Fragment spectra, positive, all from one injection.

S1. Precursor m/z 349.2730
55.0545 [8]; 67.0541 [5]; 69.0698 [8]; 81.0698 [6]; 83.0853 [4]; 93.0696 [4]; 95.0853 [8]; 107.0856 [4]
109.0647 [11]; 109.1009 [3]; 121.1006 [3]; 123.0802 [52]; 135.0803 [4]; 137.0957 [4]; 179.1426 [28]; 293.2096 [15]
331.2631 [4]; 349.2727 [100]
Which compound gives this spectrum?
[M+H]+ of C22H36O3; a weak lead is 12,15-Epoxy-13,14-dimethyleicosa-10,12,14-trienoic acid, CCCCCc1oc(C=CCCCCCCCCC(=O)O)c(C)c1C or something close to it. Likely class: Fatty Acyls. Estimated probability 0.54. Retention time: 475 s.
Ranked candidates for C22H36O3 [M+H]+: 0.54 12,15-Epoxy-13,14-dimethyleicosa-10,12,14-trienoic acid, CCCCCc1oc(C=CCCCCCCCCC(=O)O)c(C)c1C | 0.46 other

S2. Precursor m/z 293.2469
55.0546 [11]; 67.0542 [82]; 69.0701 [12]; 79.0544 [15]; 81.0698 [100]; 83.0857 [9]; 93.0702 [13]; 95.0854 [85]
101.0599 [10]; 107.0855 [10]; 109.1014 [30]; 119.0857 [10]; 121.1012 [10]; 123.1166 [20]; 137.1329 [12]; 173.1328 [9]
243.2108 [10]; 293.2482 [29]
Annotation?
A weak lead: FA 18:3 methyl ester, C19H32O2, [M+H]+. Estimated probability 0.58. Retention time: 475 s.

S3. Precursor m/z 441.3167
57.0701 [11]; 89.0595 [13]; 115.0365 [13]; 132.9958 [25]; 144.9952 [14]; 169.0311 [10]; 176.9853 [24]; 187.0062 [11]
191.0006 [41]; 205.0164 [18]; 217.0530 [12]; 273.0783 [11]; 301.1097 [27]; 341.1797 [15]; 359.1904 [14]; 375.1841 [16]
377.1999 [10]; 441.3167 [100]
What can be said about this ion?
Fragments with one fitting formula: 89.0595 C4H9O2+, 57.0701 C4H9+. Often a marker: 89.0595 (polyethylene glycol unit); isomers are possible. Retention time: 476 s.

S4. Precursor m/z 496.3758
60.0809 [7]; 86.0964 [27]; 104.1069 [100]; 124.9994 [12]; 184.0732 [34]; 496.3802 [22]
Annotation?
Likely the lipid LPC O-17:0 (C25H54NO6P, [M+H]+). Estimated probability 0.79. Retention time: 485 s.

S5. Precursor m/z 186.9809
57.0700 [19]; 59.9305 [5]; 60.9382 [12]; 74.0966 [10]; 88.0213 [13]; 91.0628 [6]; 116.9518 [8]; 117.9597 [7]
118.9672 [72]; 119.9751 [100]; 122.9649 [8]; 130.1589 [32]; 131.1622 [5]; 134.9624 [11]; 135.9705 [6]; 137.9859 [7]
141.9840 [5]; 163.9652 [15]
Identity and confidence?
Reads as inorganic or metal-containing ion. Estimated probability 0.80. Retention time: 488 s.

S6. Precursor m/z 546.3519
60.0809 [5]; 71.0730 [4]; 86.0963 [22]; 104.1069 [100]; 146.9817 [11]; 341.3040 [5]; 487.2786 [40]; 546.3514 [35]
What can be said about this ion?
Likely formula C26H54NO7P ([M+Na]+, ion C26H54NNaO7P+). Likely class: Glycerophospholipids. Estimated probability 0.99. Retention time: 490 s.

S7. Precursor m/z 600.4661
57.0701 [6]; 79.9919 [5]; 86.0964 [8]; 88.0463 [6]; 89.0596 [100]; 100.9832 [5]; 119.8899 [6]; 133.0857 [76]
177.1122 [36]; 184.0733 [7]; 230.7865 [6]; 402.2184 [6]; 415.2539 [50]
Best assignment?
Likely Polidocanol, CCCCCCCCCCCCOCCOCCOCCOCCOCCOCCOCCOCCOCCO or a close isomer (C30H62O10, [M+NH4]+). Likely class: Organooxygen compounds. Estimated probability 0.71. Retention time: 490 s.
Ranked candidates for C30H62O10 [M+NH4]+: 0.71 Polidocanol, CCCCCCCCCCCCOCCOCCOCCOCCOCCOCCOCCOCCOCCO | 0.29 other

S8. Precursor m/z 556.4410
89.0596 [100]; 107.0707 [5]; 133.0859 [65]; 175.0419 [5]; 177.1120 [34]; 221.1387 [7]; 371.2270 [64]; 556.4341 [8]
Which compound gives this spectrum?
Likely Octaethylene glycol monododecyl ether, CCCCCCCCCCCCOCCOCCOCCOCCOCCOCCOCCOCCO or a close isomer (C28H58O9, [M+NH4]+). Likely class: Organooxygen compounds. Estimated probability 0.75. Retention time: 490 s.
Ranked candidates for C28H58O9 [M+NH4]+: 0.75 Octaethylene glycol monododecyl ether, CCCCCCCCCCCCOCCOCCOCCOCCOCCOCCOCCOCCO | 0.25 other

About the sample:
Species: Mus musculus
MS platform: Q Exactive
Study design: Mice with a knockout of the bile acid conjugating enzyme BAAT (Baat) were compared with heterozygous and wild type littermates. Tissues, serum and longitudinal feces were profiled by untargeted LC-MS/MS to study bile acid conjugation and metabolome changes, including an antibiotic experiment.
Sample metadata: extract: 70% methanol; material: cecum
Study: BAAT knockout mouse metabolome
